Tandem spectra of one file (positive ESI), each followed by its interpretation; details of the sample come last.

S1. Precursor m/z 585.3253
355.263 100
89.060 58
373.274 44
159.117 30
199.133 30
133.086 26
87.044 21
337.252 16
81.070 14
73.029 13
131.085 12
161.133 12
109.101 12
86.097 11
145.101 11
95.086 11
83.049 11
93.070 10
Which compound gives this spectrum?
Fragments with one fitting formula: 161.133 C12H17+, 159.117 C12H15+, 145.101 C11H13+, 131.085 C10H11+, 109.101 C8H13+, 95.086 C7H11+, 93.070 C7H9+, 89.060 C4H9O2+, 87.044 C4H7O2+, 86.097 C5H12N+, 83.049 C5H7O+, 81.070 C6H9+, 73.029 C3H5O2+. Possible markers: 89.060 (polyethylene glycol unit). Elutes at 4.4 min.

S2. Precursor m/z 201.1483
81.070 100 C6H9+
83.086 62 C6H11+
123.117 48 C9H15+
55.055 30 C4H7+
67.055 15 C5H7+
85.065 11 C5H9O+
59.050 9 C3H7O+
57.034 7 C3H5O+
95.086 5 C7H11+
57.070 4 C4H9+
71.049 4
61.029 4
82.073 3
79.054 3
86.096 2
84.081 2
124.120 2
69.070 2
What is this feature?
Ion C11H21O3+, likely [M+H]+ of C11H20O3; structure open. Elutes at 4.3 min.

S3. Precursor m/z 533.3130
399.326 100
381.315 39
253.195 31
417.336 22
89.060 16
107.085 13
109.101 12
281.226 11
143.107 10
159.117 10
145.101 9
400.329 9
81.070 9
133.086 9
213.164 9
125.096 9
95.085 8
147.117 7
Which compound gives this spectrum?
Ion formula C27H49O8S+; adduct and structure open. Elutes at 4.4 min.

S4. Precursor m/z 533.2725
357.240 100 C21H34NaO3+
533.272 66 C27H42NaO9+ (precursor)
399.326 17
381.315 16
358.244 10
89.060 9 C4H9O2+
199.021 9 C6H8NaO6+
217.032 6 C6H10NaO7+
163.000 6 C6H4NaO4+
107.085 5 C8H11+
253.195 5 C19H25+
159.117 5 C12H15+
145.101 5 C11H13+
109.101 4 C8H13+
95.086 4 C7H11+
417.336 4
133.086 4
135.117 3
Annotation?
Tentative composition C27H42NaO9+. Elutes at 4.3 min.

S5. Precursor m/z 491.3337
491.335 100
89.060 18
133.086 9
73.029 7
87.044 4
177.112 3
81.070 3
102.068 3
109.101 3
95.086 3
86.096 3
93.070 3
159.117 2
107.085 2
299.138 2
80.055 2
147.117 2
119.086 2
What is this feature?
Fragments with one fitting formula: 159.117 C12H15+, 147.117 C11H15+, 119.086 C9H11+, 109.101 C8H13+, 107.085 C8H11+, 95.086 C7H11+, 93.070 C7H9+, 89.060 C4H9O2+, 87.044 C4H7O2+, 86.096 C5H12N+, 81.070 C6H9+, 73.029 C3H5O2+. Possible markers: 89.060 (polyethylene glycol unit). Elutes at 4.3 min.

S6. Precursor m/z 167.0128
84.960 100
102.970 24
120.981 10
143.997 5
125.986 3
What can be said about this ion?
Reads as inorganic or metal-containing ion. Elutes at 4.4 min.

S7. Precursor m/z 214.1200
95.085 100 C7H11+
81.070 74 C6H9+
93.070 49 C7H9+
214.121 47 C12H17NNaO+ (precursor)
67.055 46 C5H7+
69.070 33 C5H9+
109.101 31 C8H13+
70.065 30 C4H8N+
107.085 29 C8H11+
86.097 29 C5H12N+
79.054 24 C6H7+
135.117 23 C10H15+
83.086 23 C6H11+
84.081 22 C5H10N+
55.055 21 C4H7+
85.065 20 C5H9O+
149.132 19 C11H17+
110.071 18
Best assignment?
Tentatively DEET, CCN(CC)C(=O)c1cccc(C)c1 (C12H17NO, [M+Na]+). Another ion of the same compound would help confirm this. Elutes at 4.4 min.

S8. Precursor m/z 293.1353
233.115 100 C12H18NaO3+
293.136 93 C14H22NaO5+ (precursor)
151.112 25 C10H15O+
211.133 14 C12H19O3+
81.070 12 C6H9+
93.070 10 C7H9+
107.086 10 C8H11+
95.086 10 C7H11+
241.127 9
250.133 6
109.101 6 C8H13+
232.122 6
133.101 6
234.118 5
85.065 5 C5H9O+
71.049 5 C4H7O+
173.094 5 C10H14NaO+
79.054 4 C6H7+
Identity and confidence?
Tentative composition C14H22NaO5+. Elutes at 4.4 min.

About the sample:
Sample origin: Homo sapiens
Mass spectrometer: Q Exactive
Study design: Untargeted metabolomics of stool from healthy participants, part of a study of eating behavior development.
Material: stool
Method: C18 RP-UHPLC, Q Exactive, positive mode
Clinical group: healthy
Extract: ethanol-water (9:1)
Title: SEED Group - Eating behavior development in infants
Tags: Metabolomics
